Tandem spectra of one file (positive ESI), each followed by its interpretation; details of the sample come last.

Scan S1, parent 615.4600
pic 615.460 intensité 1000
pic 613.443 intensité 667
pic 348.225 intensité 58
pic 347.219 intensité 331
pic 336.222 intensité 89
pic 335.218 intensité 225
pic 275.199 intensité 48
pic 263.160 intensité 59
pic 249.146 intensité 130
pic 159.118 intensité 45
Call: Formula: undetermined. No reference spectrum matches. tR 10.7 min.

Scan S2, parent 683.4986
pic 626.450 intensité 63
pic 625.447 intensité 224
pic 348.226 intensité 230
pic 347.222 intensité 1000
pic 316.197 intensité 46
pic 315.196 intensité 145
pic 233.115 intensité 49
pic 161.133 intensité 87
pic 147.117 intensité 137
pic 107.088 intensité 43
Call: Small ions: 161.133 C12H17+, 147.117 C11H15+. Formula: undetermined. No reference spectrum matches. tR 10.7 min.

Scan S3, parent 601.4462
pic 349.226 intensité 51
pic 348.225 intensité 204
pic 347.222 intensité 1000 C21H31O4+
pic 315.196 intensité 161 C20H27O3+
pic 223.134 intensité 56 C13H19O3+
pic 161.132 intensité 62 C12H17+
pic 153.055 intensité 54 C8H9O3+
pic 147.117 intensité 140 C11H15+
pic 119.085 intensité 52 C9H11+
pic 105.069 intensité 61 C8H9+
Call: Tentative composition C37H61O6+. (p = 0.65). tR 11.1 min.

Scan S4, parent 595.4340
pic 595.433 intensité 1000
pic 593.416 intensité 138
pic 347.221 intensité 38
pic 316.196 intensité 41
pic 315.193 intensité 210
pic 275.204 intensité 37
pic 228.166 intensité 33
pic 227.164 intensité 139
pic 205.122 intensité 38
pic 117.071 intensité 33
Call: Small ions: 117.071 C9H9+. Formula: undetermined. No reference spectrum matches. tR 10.8 min.

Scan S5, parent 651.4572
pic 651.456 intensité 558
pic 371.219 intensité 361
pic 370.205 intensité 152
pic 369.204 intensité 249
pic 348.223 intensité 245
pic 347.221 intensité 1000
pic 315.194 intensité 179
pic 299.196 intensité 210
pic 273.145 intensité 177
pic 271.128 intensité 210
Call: Formula: undetermined. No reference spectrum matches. tR 11.0 min.

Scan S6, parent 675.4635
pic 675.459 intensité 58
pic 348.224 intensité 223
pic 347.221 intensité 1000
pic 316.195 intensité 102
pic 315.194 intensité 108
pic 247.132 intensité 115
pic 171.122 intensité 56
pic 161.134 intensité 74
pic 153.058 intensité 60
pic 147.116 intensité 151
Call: Small ions: 147.116 C11H15+. Formula: undetermined. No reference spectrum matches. tR 10.8 min.

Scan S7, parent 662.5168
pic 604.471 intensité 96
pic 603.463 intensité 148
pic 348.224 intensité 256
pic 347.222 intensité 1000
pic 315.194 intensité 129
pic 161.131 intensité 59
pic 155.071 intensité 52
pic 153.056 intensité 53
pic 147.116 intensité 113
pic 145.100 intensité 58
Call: Small ions: 155.071 C8H11O3+, 147.116 C11H15+. Formula: undetermined. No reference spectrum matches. tR 12.0 min.

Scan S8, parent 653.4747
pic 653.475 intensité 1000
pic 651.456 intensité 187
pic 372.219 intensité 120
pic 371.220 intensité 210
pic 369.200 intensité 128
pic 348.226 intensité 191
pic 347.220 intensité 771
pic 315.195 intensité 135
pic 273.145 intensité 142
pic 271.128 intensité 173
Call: Formula: undetermined. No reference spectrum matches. tR 11.0 min.

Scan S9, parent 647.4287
pic 647.429 intensité 833 C39H60NaO6+ precursor
pic 645.542 intensité 36
pic 645.456 intensité 43
pic 645.408 intensité 64
pic 371.211 intensité 50
pic 370.209 intensité 240 C21H31NaO4+•
pic 369.203 intensité 1000 C21H30NaO4+
pic 367.193 intensité 47
pic 349.235 intensité 42
pic 347.223 intensité 40
Call: Tentative composition C39H60NaO6+. tR 10.7 min.

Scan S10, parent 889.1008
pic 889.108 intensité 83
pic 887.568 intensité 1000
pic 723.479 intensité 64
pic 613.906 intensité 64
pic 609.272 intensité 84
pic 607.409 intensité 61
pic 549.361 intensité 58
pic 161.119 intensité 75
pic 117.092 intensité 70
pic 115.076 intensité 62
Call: Small ions: 117.092 C6H13O2+, 115.076 C6H11O2+. Formula: undetermined. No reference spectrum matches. tR 11.6 min.

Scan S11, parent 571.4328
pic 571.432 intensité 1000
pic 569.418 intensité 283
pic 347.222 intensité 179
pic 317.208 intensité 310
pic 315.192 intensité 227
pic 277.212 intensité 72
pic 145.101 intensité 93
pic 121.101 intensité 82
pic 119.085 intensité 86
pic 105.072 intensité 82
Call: Small ions: 145.101 C11H13+, 121.101 C9H13+. Formula: undetermined. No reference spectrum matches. tR 11.1 min.

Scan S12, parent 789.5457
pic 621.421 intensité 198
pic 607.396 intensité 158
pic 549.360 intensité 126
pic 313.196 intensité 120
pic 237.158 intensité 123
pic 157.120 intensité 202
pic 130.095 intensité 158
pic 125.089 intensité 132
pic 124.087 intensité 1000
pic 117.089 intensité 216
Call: Formula: undetermined. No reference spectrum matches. tR 11.2 min.

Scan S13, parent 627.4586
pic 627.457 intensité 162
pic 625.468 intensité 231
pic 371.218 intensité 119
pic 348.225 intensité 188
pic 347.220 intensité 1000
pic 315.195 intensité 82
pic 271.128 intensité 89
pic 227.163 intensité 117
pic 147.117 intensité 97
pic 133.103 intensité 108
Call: Small ions: 147.117 C11H15+. Formula: undetermined. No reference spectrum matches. tR 11.3 min.

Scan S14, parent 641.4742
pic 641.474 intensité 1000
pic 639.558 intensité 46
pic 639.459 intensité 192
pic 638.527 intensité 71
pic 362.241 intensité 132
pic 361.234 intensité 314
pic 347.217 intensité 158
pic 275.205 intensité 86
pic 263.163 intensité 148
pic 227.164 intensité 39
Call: Tentative formulas, best first: C35H65N2O8+ 0.14. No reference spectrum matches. tR 11.4 min.

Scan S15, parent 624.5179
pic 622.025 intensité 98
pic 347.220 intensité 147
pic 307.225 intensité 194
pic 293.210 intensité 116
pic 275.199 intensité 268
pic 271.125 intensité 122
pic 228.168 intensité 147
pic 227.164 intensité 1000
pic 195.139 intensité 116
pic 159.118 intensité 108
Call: Small ions: 159.118 C12H15+. Formula: undetermined. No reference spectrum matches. tR 11.0 min.

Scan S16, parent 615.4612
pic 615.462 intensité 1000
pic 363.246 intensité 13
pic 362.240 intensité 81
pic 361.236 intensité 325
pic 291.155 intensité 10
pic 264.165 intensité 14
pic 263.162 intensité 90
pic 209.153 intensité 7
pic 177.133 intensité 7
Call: Tentative composition C36H64NaO6+. (p = 0.63). tR 11.3 min.

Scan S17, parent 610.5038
pic 607.436 intensité 116
pic 321.245 intensité 98
pic 307.227 intensité 230 C19H31O3+
pic 289.217 intensité 139 C19H29O2+
pic 275.199 intensité 134 C18H27O2+
pic 242.182 intensité 196
pic 241.181 intensité 1000 C14H25O3+
pic 209.153 intensité 142 C13H21O2+
pic 177.127 intensité 131 C12H17O+
pic 159.116 intensité 145 C12H15+
Call: Tentative composition C36H68NO6+. (p = 0.59). tR 11.3 min.

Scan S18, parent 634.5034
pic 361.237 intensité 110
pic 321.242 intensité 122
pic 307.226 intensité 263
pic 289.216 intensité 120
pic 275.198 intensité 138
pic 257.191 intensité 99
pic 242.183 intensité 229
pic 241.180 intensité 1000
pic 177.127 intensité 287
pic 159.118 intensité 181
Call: Small ions: 159.118 C12H15+. Formula: undetermined. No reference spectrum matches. tR 10.9 min.

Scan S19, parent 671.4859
pic 671.487 intensité 1000 C39H68NaO7+ precursor
pic 669.507 intensité 94
pic 615.429 intensité 79
pic 612.469 intensité 76 C37H65NaO5+•
pic 567.442 intensité 125
pic 525.752 intensité 71
pic 517.459 intensité 110
pic 511.375 intensité 152 C31H52NaO4+ (C8H16O3 lost)
pic 258.156 intensité 157
pic 257.152 intensité 154
Call: Tentative composition C39H68NaO7+. (p = 0.55). tR 11.8 min.
Ranked candidates for C39H68O7 [M+Na]+: Uvaricin, CCCCCCCCCCC(OC(C)=O)C1CCC(C2CCC(C(O)CCCCCCCCCCCCC3=CC(C)OC3=O)O2)O1 (32%) | CCCCCCCCCCCCC(OC(C)=O)C1CCC(C(CCCCCCCCCCCCC2=CC(C)OC2=O)OC(C)=O)O1 (5%) | something else (63%)

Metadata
Species: Cyanobacteria
MS platform: maXis
Project: Cyanobacteria Plate 32 33 34
Repository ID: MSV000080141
